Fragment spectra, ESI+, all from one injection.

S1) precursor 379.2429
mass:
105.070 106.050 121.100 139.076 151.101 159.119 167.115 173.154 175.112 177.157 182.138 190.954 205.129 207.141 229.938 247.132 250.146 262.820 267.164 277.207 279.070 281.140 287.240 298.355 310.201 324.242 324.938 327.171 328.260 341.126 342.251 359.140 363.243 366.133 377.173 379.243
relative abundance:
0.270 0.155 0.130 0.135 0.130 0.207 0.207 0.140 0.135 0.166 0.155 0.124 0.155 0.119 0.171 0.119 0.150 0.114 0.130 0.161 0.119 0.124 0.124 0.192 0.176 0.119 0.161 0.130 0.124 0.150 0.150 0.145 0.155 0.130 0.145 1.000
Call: Best ion formula, uncertain: C20H36NaO5+. Another ion of the same compound would help confirm this. Much of the strong signal is not assigned to this ion. RT = 330 s

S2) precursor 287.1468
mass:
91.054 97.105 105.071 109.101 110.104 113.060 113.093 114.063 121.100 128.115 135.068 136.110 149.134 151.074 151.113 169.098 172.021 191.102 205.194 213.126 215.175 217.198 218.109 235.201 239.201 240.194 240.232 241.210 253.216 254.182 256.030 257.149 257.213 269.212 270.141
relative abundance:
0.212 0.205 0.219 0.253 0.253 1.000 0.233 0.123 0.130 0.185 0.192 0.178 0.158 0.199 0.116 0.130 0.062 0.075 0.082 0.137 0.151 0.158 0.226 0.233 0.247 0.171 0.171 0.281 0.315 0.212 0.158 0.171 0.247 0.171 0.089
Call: Best ion formula, uncertain: C14H23O6+. A better scan would help confirm this. Much of the strong signal is not assigned to this ion. RT = 332 s

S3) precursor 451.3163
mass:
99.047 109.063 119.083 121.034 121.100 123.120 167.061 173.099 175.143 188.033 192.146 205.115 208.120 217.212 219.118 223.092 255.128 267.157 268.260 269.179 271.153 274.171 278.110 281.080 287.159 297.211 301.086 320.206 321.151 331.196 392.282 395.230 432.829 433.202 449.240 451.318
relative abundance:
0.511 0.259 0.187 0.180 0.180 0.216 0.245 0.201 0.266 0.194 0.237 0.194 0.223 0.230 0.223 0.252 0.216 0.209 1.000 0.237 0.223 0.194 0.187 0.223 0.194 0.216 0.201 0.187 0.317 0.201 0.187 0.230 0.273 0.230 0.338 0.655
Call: Best ion formula, uncertain: C22H47N2O5S+. A better scan would help confirm this. RT = 313 s

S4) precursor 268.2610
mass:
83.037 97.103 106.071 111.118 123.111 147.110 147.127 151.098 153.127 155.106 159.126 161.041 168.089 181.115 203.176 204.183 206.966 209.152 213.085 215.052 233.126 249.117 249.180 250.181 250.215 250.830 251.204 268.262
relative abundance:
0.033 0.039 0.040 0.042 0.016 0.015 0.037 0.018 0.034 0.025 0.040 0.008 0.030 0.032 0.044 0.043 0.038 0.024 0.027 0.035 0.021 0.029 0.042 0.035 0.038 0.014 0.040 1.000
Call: Best ion formula, uncertain: C17H34NO+. A better scan would help confirm this. RT = 313 s

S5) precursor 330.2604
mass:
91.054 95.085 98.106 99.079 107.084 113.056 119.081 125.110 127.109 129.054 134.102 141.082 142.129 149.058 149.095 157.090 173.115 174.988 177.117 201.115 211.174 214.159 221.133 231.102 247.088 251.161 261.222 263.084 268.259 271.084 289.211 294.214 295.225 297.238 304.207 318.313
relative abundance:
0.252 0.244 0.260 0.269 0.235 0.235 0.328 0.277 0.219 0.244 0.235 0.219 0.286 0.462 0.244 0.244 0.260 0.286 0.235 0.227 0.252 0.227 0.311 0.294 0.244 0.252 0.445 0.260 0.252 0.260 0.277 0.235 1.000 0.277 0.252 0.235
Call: Best ion formula, uncertain: C18H36NO4+. A better scan would help confirm this. Much of the strong signal is not assigned to this ion. RT = 316 s

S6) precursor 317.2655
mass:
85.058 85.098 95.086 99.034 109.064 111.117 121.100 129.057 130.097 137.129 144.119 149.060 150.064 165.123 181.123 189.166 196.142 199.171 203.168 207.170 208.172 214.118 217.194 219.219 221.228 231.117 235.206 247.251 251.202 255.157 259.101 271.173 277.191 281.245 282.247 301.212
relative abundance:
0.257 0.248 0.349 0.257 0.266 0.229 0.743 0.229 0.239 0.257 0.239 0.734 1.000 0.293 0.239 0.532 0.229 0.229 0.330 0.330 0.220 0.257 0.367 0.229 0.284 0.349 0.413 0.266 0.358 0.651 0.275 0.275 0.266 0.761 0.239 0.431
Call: Best ion formula, uncertain: C18H37O4+. A better scan would help confirm this. Much of the strong signal is not assigned to this ion. RT = 330 s

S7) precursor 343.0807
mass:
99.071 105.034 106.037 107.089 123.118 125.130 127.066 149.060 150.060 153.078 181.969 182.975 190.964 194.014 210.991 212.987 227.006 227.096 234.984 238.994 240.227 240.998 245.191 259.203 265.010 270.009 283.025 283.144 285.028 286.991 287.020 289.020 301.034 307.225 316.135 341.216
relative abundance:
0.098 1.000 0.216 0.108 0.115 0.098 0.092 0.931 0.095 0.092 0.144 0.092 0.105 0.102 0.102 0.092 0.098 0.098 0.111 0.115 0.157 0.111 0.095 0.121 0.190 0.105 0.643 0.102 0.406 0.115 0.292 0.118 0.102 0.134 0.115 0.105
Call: Best ion formula, uncertain: C18H15O7+. RT = 324 s.
Assigned peaks: 105.034 C7H5O+; 149.060 C9H9O2+; 301.034 C15H9O7+ (loss of C3H6)

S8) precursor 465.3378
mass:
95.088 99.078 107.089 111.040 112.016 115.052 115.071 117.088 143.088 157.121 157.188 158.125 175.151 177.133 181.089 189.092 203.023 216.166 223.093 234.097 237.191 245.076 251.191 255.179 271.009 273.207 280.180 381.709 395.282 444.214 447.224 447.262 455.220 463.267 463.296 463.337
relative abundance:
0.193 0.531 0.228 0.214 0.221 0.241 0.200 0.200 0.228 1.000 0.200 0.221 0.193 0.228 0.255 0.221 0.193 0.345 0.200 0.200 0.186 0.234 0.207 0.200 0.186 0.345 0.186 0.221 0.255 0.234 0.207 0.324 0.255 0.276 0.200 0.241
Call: Best ion formula, uncertain: C24H49O8+. A better scan would help confirm this. Much of the strong signal is not assigned to this ion. RT = 320 s

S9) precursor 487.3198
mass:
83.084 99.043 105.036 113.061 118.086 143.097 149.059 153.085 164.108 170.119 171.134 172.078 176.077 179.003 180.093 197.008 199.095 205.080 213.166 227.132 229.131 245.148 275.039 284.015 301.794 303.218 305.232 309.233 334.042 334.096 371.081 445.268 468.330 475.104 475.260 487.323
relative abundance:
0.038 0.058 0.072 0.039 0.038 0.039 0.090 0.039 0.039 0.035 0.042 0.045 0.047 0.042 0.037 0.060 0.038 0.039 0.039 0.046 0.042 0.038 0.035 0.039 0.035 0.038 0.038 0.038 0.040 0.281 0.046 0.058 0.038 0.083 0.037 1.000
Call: Best ion formula, uncertain: C24H48NaO8+. Another ion of the same compound would help confirm this. RT = 323 s

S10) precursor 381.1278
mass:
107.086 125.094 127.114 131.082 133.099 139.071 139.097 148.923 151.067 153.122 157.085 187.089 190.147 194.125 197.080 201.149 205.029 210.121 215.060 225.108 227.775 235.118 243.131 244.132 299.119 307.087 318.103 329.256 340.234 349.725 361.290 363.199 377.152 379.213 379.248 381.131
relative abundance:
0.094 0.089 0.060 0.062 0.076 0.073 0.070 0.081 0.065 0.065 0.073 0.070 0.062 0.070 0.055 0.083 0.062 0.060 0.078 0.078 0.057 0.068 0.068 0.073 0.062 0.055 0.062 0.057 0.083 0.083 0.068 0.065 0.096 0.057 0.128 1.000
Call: Best ion formula, uncertain: C20H22NaO6+. Another ion of the same compound would help confirm this. RT = 327 s

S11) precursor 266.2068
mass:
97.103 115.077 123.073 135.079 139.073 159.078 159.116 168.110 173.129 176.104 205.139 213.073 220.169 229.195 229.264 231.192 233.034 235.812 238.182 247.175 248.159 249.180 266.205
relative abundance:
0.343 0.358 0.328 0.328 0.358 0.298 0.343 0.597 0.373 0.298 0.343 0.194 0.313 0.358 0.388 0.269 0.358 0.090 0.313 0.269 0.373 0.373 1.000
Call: Neutral losses: NH3 to 249.180. RT = 321 s

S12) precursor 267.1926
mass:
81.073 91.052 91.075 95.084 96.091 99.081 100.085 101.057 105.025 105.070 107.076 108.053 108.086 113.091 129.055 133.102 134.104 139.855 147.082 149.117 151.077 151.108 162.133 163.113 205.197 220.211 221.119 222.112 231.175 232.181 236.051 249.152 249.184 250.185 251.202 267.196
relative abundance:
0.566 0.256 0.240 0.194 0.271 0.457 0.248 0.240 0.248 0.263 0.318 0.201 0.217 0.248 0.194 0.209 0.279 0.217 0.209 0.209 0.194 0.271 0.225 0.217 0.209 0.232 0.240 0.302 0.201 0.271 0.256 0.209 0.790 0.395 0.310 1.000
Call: Neutral losses: H2O to 249.184. By mass alone: 91.075 C4H11O2+. RT = 330 s

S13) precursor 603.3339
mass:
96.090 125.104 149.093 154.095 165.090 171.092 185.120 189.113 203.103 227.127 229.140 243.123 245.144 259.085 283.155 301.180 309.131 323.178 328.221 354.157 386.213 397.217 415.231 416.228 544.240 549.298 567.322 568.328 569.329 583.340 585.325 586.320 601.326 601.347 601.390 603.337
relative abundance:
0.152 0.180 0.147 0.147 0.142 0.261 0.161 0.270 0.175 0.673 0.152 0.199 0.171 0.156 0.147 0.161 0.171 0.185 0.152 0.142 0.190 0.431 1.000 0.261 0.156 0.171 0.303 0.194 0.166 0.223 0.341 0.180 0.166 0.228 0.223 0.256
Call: Best ion formula, uncertain: C30H51O12+. RT = 314 s.
Assigned peaks: 165.090 C10H13O2+; 189.113 C9H17O4+; 227.127 C12H19O4+; 243.123 C12H19O5+; 283.155 C15H23O5+; 301.180 C19H25O3+; 323.178 C25H23+; 415.231 C21H35O8+; 567.322 C30H47O10+ (loss of 2 H2O); 585.325 C30H49O11+ (loss of H2O); 603.337 precursor

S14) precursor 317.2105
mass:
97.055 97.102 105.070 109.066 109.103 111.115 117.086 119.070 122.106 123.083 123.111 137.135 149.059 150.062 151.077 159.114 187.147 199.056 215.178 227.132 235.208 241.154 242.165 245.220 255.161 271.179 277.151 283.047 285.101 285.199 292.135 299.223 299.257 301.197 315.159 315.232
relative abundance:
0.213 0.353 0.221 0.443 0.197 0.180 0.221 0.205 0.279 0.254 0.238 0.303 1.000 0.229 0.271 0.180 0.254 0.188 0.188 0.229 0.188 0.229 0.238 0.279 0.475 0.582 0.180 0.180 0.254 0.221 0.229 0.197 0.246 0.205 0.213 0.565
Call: Best ion formula, uncertain: C20H29O3+. Much of the strong signal is not assigned to this ion. RT = 331 s

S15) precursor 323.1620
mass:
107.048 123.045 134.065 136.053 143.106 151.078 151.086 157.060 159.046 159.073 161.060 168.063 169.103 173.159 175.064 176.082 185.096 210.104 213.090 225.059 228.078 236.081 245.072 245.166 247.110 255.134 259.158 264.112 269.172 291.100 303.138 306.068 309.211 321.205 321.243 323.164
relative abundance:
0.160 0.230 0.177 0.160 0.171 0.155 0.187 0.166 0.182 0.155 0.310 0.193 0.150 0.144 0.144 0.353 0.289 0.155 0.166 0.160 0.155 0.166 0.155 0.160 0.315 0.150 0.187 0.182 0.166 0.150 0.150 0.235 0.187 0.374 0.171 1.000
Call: Best ion formula, uncertain: C21H23O3+. This spectrum alone may not be enough to confirm it. RT = 317 s

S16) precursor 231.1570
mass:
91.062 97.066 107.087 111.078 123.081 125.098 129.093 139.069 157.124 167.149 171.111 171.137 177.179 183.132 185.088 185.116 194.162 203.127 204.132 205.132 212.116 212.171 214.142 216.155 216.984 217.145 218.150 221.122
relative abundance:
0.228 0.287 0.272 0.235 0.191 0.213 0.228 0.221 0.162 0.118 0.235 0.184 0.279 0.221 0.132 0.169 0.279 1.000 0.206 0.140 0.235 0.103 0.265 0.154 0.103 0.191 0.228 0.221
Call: The ion is C12H23O4+. A better scan would help confirm this. Much of the strong signal is not assigned to this ion. RT = 314 s

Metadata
Source: Homo sapiens
Acquired on: maXis
Time: Week 3
Material: skin swab, upper back
Clinical group: healthy
Method: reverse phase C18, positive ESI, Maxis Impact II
Title: Lululemon clothes study
Repository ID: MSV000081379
